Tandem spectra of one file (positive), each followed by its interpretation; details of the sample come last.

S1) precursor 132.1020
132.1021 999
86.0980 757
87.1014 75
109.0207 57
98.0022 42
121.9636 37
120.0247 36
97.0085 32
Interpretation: The ion is C6H14NO2+. A better scan would help confirm this. tR 12.2 min.

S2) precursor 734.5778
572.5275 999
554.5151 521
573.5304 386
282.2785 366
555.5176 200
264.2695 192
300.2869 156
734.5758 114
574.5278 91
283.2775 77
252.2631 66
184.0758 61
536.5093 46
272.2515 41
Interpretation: The ion is C40H80NO10+. Likely class: Sphingolipids. tR 11.9 min.
Assigned peaks: 734.5758 C40H80NO10+ precursor | 554.5151 C34H68NO4+ | 282.2785 C18H36NO+ | 264.2695 C18H34N+ | 184.0758 C12H10NO+

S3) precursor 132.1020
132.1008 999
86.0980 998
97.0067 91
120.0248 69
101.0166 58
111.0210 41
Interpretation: The ion is C6H14NO2+. A better scan would help confirm this. tR 12.1 min.

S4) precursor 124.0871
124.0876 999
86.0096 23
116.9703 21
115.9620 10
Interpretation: Best ion formula, uncertain: C6H10N3+. A better scan would help confirm this. tR 12.1 min.

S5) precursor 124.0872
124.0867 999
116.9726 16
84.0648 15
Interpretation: Best ion formula, uncertain: C6H10N3+. A better scan would help confirm this. tR 12.0 min.

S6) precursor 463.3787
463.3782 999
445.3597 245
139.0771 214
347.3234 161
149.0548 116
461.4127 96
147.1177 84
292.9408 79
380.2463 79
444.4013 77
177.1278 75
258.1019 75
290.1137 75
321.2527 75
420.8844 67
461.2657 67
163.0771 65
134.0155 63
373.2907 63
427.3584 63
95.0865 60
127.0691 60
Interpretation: Best ion formula, uncertain: C29H51O4+. A better scan would help confirm this. tR 12.0 min.

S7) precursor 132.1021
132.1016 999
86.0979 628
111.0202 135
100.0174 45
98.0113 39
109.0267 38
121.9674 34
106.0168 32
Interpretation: The ion is C6H14NO2+. A better scan would help confirm this. tR 12.2 min.

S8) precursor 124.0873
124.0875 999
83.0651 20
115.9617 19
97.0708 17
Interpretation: Best ion formula, uncertain: C6H10N3+. A better scan would help confirm this. tR 12.0 min.

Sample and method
Organism: Mus musculus
MS platform: maXis
Study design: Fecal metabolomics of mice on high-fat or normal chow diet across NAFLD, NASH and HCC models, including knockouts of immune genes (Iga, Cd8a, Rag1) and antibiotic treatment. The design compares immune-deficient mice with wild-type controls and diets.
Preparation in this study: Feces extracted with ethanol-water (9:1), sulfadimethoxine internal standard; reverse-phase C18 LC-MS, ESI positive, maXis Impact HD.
Sample: extract: ethanol-water (9:1); method: reverse phase C18, ESI positive, maXis Impact HD; antibiotics: none; treatment: high-fat diet; health: T1d, NASH driven HCC, no IgA; material: feces; genotype: Iga knockout; time: 6 months; strain: C57Bl/6
Study: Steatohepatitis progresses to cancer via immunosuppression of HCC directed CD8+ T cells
